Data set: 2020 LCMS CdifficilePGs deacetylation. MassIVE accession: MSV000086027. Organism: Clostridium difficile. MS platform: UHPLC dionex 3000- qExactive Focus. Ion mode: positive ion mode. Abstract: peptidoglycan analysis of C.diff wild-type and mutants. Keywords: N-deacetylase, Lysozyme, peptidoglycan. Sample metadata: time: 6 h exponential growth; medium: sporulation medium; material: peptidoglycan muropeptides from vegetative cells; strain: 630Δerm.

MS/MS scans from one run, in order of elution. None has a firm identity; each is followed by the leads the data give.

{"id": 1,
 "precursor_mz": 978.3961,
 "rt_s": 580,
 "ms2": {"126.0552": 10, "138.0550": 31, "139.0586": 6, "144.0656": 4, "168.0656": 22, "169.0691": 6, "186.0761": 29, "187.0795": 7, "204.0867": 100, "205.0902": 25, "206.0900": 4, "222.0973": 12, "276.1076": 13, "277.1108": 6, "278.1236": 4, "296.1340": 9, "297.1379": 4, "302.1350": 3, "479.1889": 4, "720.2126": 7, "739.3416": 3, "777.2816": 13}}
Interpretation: Fragments with one fitting formula: 168.0656 C8H10NO3+, 138.0550 C7H8NO2+, 126.0552 C6H8NO2+.

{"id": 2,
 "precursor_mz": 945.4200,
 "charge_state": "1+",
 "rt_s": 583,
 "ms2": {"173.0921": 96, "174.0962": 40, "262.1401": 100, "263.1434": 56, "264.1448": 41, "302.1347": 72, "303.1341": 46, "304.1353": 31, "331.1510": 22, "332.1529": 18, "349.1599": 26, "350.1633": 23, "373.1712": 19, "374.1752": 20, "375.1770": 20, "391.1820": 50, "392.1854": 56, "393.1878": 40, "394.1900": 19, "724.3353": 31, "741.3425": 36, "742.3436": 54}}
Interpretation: Fragments with one fitting formula: 173.0921 C7H13N2O3+.

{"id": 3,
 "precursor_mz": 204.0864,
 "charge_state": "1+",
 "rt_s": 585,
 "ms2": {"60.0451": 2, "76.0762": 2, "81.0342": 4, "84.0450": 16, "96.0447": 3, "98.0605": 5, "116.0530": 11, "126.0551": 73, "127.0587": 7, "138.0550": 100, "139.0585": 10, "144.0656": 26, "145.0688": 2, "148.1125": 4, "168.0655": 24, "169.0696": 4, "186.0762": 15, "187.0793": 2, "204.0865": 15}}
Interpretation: Fragments with one fitting formula: 144.0656 C6H10NO3+, 138.0550 C7H8NO2+, 126.0551 C6H8NO2+, 98.0605 C5H8NO+, 84.0450 C4H6NO+. Commonly read as 84.0450 (glutamate or glutamine fragment), though other structures fit.
